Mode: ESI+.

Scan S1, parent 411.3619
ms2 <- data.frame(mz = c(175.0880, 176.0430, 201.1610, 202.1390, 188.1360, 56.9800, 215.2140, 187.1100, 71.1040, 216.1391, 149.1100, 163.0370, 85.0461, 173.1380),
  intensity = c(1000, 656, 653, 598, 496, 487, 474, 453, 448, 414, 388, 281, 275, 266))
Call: Ion formula probably C29H47O+. A better scan would help confirm this. Some main peaks are unassigned, so the spectrum may be mixed. It comes off at 1304 s.

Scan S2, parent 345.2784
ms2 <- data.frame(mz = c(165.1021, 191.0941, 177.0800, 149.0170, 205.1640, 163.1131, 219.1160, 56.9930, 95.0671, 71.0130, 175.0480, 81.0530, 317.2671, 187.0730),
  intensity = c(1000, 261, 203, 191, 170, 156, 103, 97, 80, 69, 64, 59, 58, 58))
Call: No formula scored well. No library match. It comes off at 1304 s.

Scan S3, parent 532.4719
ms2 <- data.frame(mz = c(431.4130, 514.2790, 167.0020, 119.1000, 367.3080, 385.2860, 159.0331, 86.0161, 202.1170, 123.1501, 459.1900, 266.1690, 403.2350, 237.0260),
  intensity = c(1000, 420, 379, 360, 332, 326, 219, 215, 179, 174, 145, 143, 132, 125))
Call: Ion formula probably C34H62NO3+. A better scan would help confirm this. It comes off at 1304 s.

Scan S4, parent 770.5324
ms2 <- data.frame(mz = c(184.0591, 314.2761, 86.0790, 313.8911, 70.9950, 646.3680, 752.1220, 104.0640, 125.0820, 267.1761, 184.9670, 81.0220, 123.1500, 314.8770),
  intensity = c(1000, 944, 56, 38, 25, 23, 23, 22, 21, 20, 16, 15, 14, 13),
  annotation = c("C8H10NO4+", NA, NA, NA, NA, NA, NA, NA, NA, NA, NA, NA, NA, NA))
Call: Ion formula probably C42H77NO9P+. It comes off at 1304 s.

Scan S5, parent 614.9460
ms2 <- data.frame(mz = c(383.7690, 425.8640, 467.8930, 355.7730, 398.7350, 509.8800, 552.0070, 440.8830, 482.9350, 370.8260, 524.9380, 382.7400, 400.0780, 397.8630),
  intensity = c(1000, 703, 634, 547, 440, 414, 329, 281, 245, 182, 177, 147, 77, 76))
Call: Reads as inorganic or metal-containing ion. It comes off at 1304 s.

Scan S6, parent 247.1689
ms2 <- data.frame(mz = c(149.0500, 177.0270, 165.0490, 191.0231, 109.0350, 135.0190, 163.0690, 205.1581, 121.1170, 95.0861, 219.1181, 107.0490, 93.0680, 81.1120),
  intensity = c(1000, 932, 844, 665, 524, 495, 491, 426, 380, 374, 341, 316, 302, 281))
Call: Precursor loses C2H2O to 205.1581. No formula scored well. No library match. It comes off at 1305 s.

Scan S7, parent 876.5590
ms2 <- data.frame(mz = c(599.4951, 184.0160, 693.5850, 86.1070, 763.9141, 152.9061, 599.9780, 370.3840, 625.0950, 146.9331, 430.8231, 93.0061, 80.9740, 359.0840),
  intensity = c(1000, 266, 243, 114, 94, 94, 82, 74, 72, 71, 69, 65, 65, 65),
  annotation = c(NA, "C7H7NO3P+", NA, NA, NA, NA, NA, NA, NA, NA, NA, NA, "H2O3P+", NA))
Call: Ion formula probably C45H83NO13P+. Likely class: Glycerophospholipids. It comes off at 1305 s.

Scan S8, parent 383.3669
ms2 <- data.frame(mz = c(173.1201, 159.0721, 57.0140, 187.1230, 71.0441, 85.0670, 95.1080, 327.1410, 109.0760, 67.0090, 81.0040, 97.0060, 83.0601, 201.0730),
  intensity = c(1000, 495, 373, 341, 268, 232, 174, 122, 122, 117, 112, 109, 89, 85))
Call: No formula scored well. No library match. It comes off at 1305 s.

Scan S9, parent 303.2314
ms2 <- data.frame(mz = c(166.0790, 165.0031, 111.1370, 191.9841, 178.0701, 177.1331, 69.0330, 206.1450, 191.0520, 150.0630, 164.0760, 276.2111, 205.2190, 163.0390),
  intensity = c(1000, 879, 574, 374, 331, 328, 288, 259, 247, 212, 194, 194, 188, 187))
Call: Ion formula probably C20H31O2+. A better scan would help confirm this. Some main peaks are unassigned, so the spectrum may be mixed. It comes off at 1305 s.

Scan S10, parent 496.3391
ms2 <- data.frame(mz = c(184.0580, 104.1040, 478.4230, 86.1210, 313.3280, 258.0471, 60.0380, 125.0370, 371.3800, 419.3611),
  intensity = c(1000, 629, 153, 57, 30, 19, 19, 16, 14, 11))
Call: Ion formula probably C24H51NO7P+. It comes off at 1306 s.

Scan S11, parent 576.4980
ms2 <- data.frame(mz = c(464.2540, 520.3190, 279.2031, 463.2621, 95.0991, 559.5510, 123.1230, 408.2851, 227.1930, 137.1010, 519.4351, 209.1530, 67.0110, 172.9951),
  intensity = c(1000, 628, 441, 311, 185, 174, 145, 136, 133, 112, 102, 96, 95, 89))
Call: The ion is C36H66NO4+. A better scan would help confirm this. Some main peaks are unassigned, so the spectrum may be mixed. It comes off at 1306 s.

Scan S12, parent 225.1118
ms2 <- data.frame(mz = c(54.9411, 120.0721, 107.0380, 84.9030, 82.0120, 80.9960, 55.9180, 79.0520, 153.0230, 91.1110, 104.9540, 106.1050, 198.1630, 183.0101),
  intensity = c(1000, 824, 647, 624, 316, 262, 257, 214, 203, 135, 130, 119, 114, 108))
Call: The ion is C12H17O4+. A better scan would help confirm this. Some main peaks are unassigned, so the spectrum may be mixed. It comes off at 1306 s.

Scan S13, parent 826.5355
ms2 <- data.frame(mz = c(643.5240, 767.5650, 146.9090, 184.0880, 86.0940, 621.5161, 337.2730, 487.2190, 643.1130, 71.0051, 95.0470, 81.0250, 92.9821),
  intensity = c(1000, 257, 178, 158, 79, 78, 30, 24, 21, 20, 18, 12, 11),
  annotation = c("C39H72NaO5+", NA, NA, NA, NA, NA, NA, NA, NA, NA, NA, NA, NA))
Call: Ion C46H78NNaO8P+, likely [M+Na]+ of C46H78NO8P; structure open. A better scan would help confirm this. It comes off at 1306 s.

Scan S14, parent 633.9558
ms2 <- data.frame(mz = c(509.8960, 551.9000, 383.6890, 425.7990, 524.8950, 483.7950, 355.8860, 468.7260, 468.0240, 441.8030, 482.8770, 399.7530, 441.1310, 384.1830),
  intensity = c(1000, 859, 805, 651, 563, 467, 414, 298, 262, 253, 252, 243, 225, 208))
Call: Reads as inorganic or metal-containing ion. It comes off at 1307 s.

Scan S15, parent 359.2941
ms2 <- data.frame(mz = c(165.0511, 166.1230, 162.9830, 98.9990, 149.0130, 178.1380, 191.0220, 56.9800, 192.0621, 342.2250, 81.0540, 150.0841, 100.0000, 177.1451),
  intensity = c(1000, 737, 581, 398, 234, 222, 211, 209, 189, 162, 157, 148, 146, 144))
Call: No formula scored well. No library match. It comes off at 1307 s.

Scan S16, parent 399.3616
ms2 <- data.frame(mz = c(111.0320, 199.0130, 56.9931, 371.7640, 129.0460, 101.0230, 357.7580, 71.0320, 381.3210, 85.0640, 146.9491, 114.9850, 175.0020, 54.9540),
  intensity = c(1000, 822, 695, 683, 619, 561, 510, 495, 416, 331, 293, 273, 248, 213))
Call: Ion formula probably C28H47O+. A better scan would help confirm this. Some main peaks are unassigned, so the spectrum may be mixed. It comes off at 1307 s.

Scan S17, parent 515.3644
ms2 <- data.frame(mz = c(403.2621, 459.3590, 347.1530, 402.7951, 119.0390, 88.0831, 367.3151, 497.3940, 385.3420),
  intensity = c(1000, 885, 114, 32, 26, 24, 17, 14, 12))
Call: Ion formula probably C32H52O3P+. A better scan would help confirm this. Some main peaks are unassigned, so the spectrum may be mixed. It comes off at 1307 s.

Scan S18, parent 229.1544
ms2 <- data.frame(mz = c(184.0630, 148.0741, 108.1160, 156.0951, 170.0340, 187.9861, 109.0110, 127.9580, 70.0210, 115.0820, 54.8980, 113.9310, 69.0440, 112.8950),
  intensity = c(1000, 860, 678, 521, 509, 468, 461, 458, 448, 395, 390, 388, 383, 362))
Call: Ion formula probably C11H21N2O3+. A better scan would help confirm this. Some main peaks are unassigned, so the spectrum may be mixed. It comes off at 1308 s.

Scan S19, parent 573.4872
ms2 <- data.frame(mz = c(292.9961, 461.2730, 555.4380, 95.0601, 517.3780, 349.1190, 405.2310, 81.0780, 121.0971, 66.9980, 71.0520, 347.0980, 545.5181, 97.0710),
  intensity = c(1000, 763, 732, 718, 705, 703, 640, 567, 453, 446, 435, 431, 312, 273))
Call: No formula scored well. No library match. It comes off at 1308 s.

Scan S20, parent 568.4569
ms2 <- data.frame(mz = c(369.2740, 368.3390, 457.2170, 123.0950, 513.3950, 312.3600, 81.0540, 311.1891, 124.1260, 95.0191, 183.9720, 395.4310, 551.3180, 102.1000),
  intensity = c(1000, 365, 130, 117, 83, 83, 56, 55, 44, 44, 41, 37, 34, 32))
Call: The ion is C33H62NO6+. A better scan would help confirm this. Some main peaks are unassigned, so the spectrum may be mixed. It comes off at 1308 s.

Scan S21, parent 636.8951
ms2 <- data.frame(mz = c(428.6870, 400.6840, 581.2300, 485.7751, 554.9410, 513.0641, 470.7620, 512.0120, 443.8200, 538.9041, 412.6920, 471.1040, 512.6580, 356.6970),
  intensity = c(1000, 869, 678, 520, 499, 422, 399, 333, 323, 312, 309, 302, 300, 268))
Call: Reads as inorganic or metal-containing ion. It comes off at 1308 s.

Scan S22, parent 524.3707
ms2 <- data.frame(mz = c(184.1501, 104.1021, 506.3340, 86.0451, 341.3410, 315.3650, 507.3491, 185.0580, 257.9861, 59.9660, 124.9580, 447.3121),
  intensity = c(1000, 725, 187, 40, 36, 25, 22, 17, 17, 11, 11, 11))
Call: The ion is C26H55NO7P+. Some main peaks are unassigned, so the spectrum may be mixed. It comes off at 1308 s.

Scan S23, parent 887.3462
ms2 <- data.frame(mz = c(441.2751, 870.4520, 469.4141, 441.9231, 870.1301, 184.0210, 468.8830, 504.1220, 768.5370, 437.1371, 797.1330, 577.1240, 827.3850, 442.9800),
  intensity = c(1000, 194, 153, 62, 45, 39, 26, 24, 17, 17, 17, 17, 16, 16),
  annotation = c("C29H38NaO2+", NA, NA, NA, NA, NA, NA, NA, NA, NA, NA, NA, NA, NA))
Call: Ion formula probably C46H56NaO16+. A better scan would help confirm this. It comes off at 1309 s.

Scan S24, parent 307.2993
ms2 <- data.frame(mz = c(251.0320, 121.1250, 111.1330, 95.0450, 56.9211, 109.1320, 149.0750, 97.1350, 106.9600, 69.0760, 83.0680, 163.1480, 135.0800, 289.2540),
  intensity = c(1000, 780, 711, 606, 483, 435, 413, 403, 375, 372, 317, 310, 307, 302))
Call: No formula scored well. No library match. It comes off at 1309 s.

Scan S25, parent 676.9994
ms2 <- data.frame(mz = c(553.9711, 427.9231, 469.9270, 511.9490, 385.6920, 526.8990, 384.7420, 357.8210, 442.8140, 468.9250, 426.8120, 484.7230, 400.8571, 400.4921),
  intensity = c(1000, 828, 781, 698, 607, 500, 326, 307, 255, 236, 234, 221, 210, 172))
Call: Reads as inorganic or metal-containing ion. It comes off at 1310 s.

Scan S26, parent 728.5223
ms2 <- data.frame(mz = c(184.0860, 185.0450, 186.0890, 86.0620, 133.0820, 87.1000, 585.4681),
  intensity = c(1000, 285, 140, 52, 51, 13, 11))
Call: Ion C40H75NO8P+, likely [M+H]+ of C40H74NO8P; structure open. A better scan would help confirm this. It comes off at 1310 s.

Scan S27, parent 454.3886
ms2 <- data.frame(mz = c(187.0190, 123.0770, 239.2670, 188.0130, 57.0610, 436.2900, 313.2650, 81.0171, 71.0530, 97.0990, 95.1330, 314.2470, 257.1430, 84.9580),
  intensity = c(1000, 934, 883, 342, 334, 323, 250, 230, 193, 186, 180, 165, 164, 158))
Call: The ion is C27H52NO4+. A better scan would help confirm this. It comes off at 1310 s.

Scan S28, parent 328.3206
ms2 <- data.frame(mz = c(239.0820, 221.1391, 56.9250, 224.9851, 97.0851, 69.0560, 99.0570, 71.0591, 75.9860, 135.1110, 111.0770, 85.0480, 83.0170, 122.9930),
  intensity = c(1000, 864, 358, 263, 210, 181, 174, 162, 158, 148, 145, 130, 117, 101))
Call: Ion formula probably C20H42NO2+. Some main peaks are unassigned, so the spectrum may be mixed. It comes off at 1310 s.

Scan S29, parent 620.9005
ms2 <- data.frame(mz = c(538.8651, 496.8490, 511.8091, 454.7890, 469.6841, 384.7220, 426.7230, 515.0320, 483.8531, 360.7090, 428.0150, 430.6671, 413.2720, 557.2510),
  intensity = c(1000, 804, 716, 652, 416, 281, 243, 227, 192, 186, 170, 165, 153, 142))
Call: Reads as inorganic or metal-containing ion. It comes off at 1310 s.

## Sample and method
Sample origin: Homo sapiens
Acquired on: Orbitrap Eclipse
Method: MS/MS in quadrupole linear ion trap
Material: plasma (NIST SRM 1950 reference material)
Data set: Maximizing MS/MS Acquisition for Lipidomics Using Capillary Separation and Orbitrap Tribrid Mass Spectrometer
Keywords: lipidomics, nanoLC, tribrid instrument
